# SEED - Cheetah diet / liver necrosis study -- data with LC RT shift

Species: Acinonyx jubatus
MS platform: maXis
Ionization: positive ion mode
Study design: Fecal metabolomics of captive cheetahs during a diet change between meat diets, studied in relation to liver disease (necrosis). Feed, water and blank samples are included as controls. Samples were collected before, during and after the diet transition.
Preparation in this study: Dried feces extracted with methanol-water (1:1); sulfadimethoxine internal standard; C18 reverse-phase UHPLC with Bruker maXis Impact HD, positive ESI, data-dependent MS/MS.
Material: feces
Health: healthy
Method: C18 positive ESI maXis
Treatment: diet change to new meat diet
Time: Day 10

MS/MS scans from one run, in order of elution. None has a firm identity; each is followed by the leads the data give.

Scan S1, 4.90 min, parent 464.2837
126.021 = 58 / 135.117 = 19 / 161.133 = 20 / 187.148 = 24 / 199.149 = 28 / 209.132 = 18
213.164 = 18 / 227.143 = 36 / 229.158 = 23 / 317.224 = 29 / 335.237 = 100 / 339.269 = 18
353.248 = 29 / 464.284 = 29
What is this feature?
[M+H-2H2O]+ of C26H45NO6S; a weak lead is Taurochenodeoxycholic acid, CC(CCC(=O)NCCS(=O)(=O)O)C1CCC2C3C(O)CC4CC(O)CCC4(C)C3CCC12C or something close to it. Class: Steroids and steroid derivatives. Confidence 0.57.
Peak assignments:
126.021 C2H8NO3S+
135.117 C10H15+
161.133 C12H17+
187.148 C14H19+
209.132 C16H17+
213.164 C16H21+
227.143 C16H19O+
229.158 C16H21O+
335.237 C24H31O+
339.269 C24H35O+
353.248 C24H33O2+
464.284 C26H42NO4S+ precursor

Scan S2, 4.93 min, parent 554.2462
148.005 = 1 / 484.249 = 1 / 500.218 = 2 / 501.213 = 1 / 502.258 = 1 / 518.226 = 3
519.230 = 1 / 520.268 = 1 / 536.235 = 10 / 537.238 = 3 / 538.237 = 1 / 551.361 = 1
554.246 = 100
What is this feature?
Mass differences fit H2O to 536.235, 2 H2O to 518.226.

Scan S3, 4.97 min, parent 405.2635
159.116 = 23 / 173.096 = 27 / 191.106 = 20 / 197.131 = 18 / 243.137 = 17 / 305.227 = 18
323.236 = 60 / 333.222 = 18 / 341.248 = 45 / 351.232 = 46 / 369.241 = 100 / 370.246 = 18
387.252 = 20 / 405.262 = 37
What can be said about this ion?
Ion C24H37O5+, likely [M+H]+ of C24H36O5; structure open. Class: Steroids and steroid derivatives. Confidence 0.95.
Peak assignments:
173.096 C12H13O+
197.131 C15H17+
243.137 C16H19O2+
305.227 C23H29+
323.236 C23H31O+ (loss of CH6O4)
333.222 C24H29O+ (loss of H8O4)
341.248 C23H33O2+ (loss of CH2O2 + H2O)
351.232 C24H31O2+ (loss of 3 H2O)
369.241 C24H33O3+ (loss of 2 H2O)
387.252 C24H35O4+ (loss of H2O)
405.262 C24H37O5+ precursor
Ranked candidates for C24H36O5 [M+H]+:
7beta-hydroxy-3,12-dioxo-5beta-cholan-24-oate, CC(CCC(=O)O)C1CCC2C3C(O)CC4CC(=O)CCC4(C)C3CC(=O)C12C (0.09)
3alpha-Hydroxy-11,12-dioxo-5beta-cholan-24-oic Acid, CC(CCC(=O)O)C1CCC2C3CCC4CC(O)CCC4(C)C3C(=O)C(=O)C12C (0.04)
not listed (0.87)

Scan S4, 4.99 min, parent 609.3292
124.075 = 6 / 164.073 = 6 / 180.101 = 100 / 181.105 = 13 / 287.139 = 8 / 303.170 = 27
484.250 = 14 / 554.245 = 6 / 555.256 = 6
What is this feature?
Ion C33H45N4O7+, likely [M+H]+ of C33H44N4O7; structure open. Class: Tetrapyrroles and derivatives. Confidence 0.86.
Peak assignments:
124.075 C7H10NO+
180.101 C10H14NO2+
287.139 C16H19N2O3+
303.170 C17H23N2O3+
484.250 C31H34NO4+
Ranked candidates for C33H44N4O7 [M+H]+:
CCC1=C(C)C(Cc2[nH]c(Cc3[nH]c(CC4NC(=O)C(C)=C4CCO)c(C)c3CCC(=O)O)c(CCC(=O)O)c2C)NC1=O (0.30)
CC=C1C(=O)NC(Cc2[nH]c(Cc3[nH]c(=CC4NC(=O)C(C)C4CC)c(=CO)c3CCC(=O)O)c(CCC(=O)O)c2C)C1C (0.04)
CCC1C(=O)NC(Cc2[nH]c(Cc3[nH]c(C=C4NC(=O)C(C)C4CC)c(C)c3CCC(=O)O)c(CCC(=O)O)c2C)C1=CO (0.04)
not listed (0.62)

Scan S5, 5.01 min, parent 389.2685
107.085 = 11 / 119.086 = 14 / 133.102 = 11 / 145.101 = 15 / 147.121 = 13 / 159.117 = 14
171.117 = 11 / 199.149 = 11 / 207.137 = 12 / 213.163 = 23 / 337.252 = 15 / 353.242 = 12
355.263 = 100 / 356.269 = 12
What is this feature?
Ion formula C24H37O4+; adduct and structure open.

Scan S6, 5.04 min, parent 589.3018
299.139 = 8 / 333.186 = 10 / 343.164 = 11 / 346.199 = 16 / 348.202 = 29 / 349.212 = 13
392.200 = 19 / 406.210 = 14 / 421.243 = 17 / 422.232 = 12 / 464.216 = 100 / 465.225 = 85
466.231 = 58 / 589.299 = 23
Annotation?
Ion C33H41N4O6+, likely [M+H]+ of C33H40N4O6; structure open. Class: Tetrapyrroles and derivatives. Confidence 0.86.
Peak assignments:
299.139 C17H19N2O3+
333.186 C23H25O2+
343.164 C19H23N2O4+
346.199 C18H26N4O3+•
349.212 C19H29N2O4+
392.200 C28H26NO+
406.210 C21H30N2O6+•
421.243 C21H33N4O5+
422.232 C26H32NO4+
464.216 C26H30N3O5+
465.225 C26H31N3O5+•
589.299 C33H41N4O6+ precursor
Ranked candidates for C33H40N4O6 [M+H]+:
CC=C1C(=CC2=NC(=Cc3[nH]c(CC4NC(=O)C(CC)=C4C)c(C)c3CCC(=O)O)C(CCC(=O)O)=C2C)NC(=O)C1C (in silico) (0.13)
not listed (0.87)

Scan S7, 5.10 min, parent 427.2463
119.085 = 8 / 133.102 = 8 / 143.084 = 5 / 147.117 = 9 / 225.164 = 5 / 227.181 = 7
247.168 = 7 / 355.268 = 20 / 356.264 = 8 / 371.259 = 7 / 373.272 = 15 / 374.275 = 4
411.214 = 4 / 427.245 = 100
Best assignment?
Tentative composition C24H36NaO5+. A better scan would help confirm this.

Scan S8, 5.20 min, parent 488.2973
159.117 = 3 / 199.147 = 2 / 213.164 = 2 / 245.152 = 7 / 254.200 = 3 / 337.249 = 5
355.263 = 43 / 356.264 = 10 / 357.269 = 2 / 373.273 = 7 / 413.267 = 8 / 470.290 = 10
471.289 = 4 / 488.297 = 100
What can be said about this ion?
Tentatively CC(CCC(=O)O)C1CCC2C3C(O)CC4CC(NCC(=O)O)CCC4(C)C3CC(O)C12C (C26H43NO6, [M+Na]+). Class: Steroids and steroid derivatives. Confidence 0.62.
Peak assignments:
159.117 C12H15+
213.164 C16H21+
245.152 C14H22NaO2+
337.249 C22H34NaO+
355.263 C24H35O2+
373.273 C24H37O3+
470.290 C26H41NNaO5+ (loss of H2O)
488.297 C26H43NNaO6+ precursor
Ranked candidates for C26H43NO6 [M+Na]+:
CC(CCC(=O)O)C1CCC2C3C(O)CC4CC(NCC(=O)O)CCC4(C)C3CC(O)C12C (0.62)
CC(CCC(=O)O)C1CCC2C3C(O)CC4CC(O)CC(C(=O)CN)C4(C)C3CC(O)C12C (0.06)
CC(CCC(=O)O)C1CCC2C3C(O)CC4CC(OC(=O)CN)CCC4(C)C3CC(O)C12C (0.03)
not listed (0.29)

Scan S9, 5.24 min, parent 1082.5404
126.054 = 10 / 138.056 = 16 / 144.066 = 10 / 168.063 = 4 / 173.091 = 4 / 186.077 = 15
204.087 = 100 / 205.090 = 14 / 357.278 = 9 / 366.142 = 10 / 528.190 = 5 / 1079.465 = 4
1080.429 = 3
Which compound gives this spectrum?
Tentative composition C50H84NO24+. Another ion of the same compound would help confirm this. Confidence 0.67.
Peak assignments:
144.066 C6H10NO3+
204.087 C8H14NO5+
357.278 C24H37O2+

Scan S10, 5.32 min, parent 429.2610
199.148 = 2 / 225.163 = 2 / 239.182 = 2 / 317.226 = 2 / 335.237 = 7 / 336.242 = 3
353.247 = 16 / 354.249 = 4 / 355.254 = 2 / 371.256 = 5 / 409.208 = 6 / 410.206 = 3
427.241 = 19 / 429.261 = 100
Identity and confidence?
Ion formula C24H38NaO5+; adduct and structure open.

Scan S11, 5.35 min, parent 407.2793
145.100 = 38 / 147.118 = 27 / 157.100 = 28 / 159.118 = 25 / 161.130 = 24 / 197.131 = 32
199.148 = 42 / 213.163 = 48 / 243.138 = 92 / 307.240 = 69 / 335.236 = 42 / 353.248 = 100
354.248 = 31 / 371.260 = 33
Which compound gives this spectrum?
Ion formula C24H39O5+; adduct and structure open. A better scan would help confirm this.

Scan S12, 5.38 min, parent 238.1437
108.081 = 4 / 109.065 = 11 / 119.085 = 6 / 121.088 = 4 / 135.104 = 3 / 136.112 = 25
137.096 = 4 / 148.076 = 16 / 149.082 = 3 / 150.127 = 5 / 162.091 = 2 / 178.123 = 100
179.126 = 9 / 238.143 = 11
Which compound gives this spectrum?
Ion C13H20NO3+, likely [M+H]+ of C13H19NO3; structure open. Confidence 0.86.
Peak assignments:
108.081 C7H10N+
109.065 C7H9O+
119.085 C9H11+
136.112 C9H14N+
137.096 C9H13O+
148.076 C9H10NO+ (loss of C4H10O2)
150.127 C10H16N+ (loss of C3H4O3)
178.123 C11H16NO+ (loss of C2H4O2)
238.143 C13H20NO3+ precursor

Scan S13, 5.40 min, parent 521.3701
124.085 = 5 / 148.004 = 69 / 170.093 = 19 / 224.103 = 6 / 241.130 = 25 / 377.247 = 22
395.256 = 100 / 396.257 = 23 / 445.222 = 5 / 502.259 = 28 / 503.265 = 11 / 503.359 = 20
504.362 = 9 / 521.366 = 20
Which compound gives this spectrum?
Ion formula C28H49N4O5+; adduct and structure open. A better scan would help confirm this.

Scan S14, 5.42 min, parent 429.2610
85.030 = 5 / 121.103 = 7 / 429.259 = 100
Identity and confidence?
Ion formula C24H38NaO5+; adduct and structure open. A better scan would help confirm this.

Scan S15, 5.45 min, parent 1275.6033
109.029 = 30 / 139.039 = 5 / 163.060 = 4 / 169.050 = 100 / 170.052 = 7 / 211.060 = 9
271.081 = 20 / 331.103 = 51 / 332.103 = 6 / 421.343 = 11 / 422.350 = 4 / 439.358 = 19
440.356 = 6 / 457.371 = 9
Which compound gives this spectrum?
[M+H]+ of C61H94O28; probably Soyasaponin Af, CC(=O)OCC1OC(OC2C(O)COC(OC3C(O)C(C)(C)CC4C5=CCC6C7(C)CCC(OC8OC(C(=O)O)C(O)C(O)C8OC8OC(CO)C(O)C(O)C8O)C(C)(CO)C7CCC6(C)C5(C)CCC43C)C2O)C(OC(C)=O)C(OC(C)=O)C1OC(C)=O or a near isomer. Class: Organooxygen compounds. Confidence 0.78.
Peak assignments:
109.029 C6H5O2+
139.039 C7H7O3+
163.060 C6H11O5+
169.050 C8H9O4+
211.060 C10H11O5+
271.081 C12H15O7+
331.103 C14H19O9+
439.358 C30H47O2+
Ranked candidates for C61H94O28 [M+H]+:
Soyasaponin Af, CC(=O)OCC1OC(OC2C(O)COC(OC3C(O)C(C)(C)CC4C5=CCC6C7(C)CCC(OC8OC(C(=O)O)C(O)C(O)C8OC8OC(CO)C(O)C(O)C8O)C(C)(CO)C7CCC6(C)C5(C)CCC43C)C2O)C(OC(C)=O)C(OC(C)=O)C1OC(C)=O (0.78)
not listed (0.22)

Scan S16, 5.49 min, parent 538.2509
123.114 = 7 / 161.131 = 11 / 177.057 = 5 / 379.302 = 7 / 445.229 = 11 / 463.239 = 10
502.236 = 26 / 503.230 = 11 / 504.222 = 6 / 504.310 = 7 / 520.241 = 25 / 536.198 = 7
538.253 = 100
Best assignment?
Tentative composition C30H34F2N3O4+. A better scan would help confirm this.

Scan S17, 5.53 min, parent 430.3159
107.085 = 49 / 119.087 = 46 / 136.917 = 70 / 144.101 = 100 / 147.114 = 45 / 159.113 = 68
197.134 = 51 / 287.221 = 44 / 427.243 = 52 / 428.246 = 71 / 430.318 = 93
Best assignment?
Tentative composition C23H44NO6+. A better scan would help confirm this.

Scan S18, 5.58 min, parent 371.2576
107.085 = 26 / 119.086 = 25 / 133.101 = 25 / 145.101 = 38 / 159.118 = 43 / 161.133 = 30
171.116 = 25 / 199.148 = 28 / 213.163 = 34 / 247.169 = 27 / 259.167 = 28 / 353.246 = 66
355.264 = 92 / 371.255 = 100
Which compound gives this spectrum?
Mass differences fit H2O to 353.246. Fragments with one fitting formula: 145.101 C11H13+, 133.101 C10H13+, 119.086 C9H11+.

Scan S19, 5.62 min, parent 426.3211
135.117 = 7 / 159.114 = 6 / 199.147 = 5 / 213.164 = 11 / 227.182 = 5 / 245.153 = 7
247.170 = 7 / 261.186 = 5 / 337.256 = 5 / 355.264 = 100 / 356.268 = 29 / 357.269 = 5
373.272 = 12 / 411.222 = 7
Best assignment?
[M+NH4]+ of C24H40O5; probably cholic acid, CC(CCC(=O)O)C1CCC2C3C(O)CC4CC(O)CCC4(C)C3CC(O)C12C or a near isomer. Class: Steroids and steroid derivatives. Another ion of the same compound would help confirm this. Confidence 0.71.
Peak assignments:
135.117 C10H15+
213.164 C16H21+
355.264 C24H35O2+ (loss of H9NO3)

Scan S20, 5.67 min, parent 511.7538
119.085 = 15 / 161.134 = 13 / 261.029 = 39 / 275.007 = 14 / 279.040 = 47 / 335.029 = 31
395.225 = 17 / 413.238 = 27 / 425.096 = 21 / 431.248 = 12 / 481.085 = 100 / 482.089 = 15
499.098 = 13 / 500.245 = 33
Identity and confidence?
Fragments with one fitting formula: 119.085 C9H11+.

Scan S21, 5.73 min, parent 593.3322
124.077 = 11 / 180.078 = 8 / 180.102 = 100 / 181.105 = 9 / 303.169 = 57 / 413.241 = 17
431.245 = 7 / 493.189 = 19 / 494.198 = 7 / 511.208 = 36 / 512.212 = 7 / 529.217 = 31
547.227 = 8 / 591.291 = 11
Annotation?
Ion C33H45N4O6+, likely [M+H]+ of C33H44N4O6; structure open. Class: Tetrapyrroles and derivatives. A better scan would help confirm this. Confidence 0.87.
Peak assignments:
180.102 C10H14NO2+
303.169 C17H23N2O3+
431.245 C26H31N4O2+
Ranked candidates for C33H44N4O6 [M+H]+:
Urobilinogen, CCC1=C(C)C(Cc2[nH]c(Cc3[nH]c(CC4NC(=O)C(C)=C4CC)c(C)c3CCC(=O)O)c(CCC(=O)O)c2C)NC1=O (0.38)
CCC1=C(C)C(Cc2[nH]c(Cc3[nH]c(CC4NC(=O)C(CC)=C4C)c(C)c3CCC(=O)O)c(CCC(=O)O)c2C)NC1=O (0.12)
not listed (0.50)

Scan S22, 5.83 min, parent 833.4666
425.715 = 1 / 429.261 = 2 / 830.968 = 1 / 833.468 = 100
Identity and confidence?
Tentative composition C43H70NaO14+. A better scan would help confirm this.

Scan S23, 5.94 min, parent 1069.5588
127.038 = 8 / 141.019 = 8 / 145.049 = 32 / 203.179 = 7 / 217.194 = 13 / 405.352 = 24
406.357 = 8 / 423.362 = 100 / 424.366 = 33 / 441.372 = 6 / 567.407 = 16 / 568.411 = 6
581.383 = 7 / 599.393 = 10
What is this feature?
[M+H]+ of C54H84O21; probably Soyasaponin bg, CC1=C(O)C(=O)CC(OC2CC(C)(C)CC3C4=CCC5C6(C)CCC(OC7OC(C(=O)O)C(O)C(O)C7OC7OC(CO)C(O)C(O)C7OC7OC(C)C(O)C(O)C7O)C(C)(CO)C6CCC5(C)C4(C)CCC23C)O1 or a near isomer. Confidence 0.72.
Peak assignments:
127.038 C6H7O3+
141.019 C6H5O4+
145.049 C6H9O4+
203.179 C15H23+
217.194 C16H25+
405.352 C30H45+
423.362 C30H47O+
441.372 C30H49O2+
599.393 C36H55O7+
Ranked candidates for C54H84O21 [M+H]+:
Soyasaponin bg, CC1=C(O)C(=O)CC(OC2CC(C)(C)CC3C4=CCC5C6(C)CCC(OC7OC(C(=O)O)C(O)C(O)C7OC7OC(CO)C(O)C(O)C7OC7OC(C)C(O)C(O)C7O)C(C)(CO)C6CCC5(C)C4(C)CCC23C)O1 (0.72)
not listed (0.28)

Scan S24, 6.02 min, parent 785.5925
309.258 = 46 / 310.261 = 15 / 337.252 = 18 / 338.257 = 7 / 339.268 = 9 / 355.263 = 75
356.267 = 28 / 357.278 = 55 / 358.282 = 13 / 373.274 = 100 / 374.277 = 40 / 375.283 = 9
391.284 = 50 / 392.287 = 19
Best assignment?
Tentative composition C48H81O8+. Confidence 0.58.
Peak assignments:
309.258 C23H33+
337.252 C24H33O+
339.268 C24H35O+
355.263 C24H35O2+
357.278 C24H37O2+
373.274 C24H37O3+
391.284 C24H39O4+

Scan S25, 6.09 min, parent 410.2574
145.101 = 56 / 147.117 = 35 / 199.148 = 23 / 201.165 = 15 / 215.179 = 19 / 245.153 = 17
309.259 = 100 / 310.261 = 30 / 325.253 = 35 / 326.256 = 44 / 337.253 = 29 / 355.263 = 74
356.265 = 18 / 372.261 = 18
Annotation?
Fragments with one fitting formula: 147.117 C11H15+, 145.101 C11H13+.

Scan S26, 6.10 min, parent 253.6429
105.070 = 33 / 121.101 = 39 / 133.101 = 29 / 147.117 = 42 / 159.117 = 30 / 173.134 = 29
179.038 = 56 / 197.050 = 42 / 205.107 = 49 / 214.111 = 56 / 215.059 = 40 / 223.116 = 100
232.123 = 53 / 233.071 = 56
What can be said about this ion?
Unknown.

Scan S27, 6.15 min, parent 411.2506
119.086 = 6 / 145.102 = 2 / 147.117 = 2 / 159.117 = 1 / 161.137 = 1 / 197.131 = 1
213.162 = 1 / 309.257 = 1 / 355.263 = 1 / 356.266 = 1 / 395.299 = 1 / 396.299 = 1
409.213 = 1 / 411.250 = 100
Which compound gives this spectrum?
Tentative composition C24H36NaO4+. Confidence 0.80.
Peak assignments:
119.086 C9H11+
145.102 C11H13+
147.117 C11H15+
159.117 C12H15+
309.257 C23H33+
411.250 C24H36NaO4+ precursor

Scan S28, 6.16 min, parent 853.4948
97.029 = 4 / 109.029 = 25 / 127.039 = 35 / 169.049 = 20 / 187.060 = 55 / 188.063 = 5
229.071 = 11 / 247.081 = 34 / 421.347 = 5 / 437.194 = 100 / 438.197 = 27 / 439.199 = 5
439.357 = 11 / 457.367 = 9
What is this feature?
Ion C45H73O15+, likely [M+H]+ of C45H72O15; structure open. Confidence 0.94.
Peak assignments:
109.029 C6H5O2+
127.039 C6H7O3+
169.049 C8H9O4+
187.060 C8H11O5+
229.071 C10H13O6+
247.081 C10H15O7+
421.347 C30H45O+
439.357 C30H47O2+
457.367 C30H49O3+

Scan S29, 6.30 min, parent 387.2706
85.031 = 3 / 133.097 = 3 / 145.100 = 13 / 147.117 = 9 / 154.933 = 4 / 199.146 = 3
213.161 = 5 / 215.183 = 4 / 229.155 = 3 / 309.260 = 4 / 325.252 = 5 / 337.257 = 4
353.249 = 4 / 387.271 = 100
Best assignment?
Fragments with one fitting formula: 147.117 C11H15+, 133.097 C5H13N2O2+.
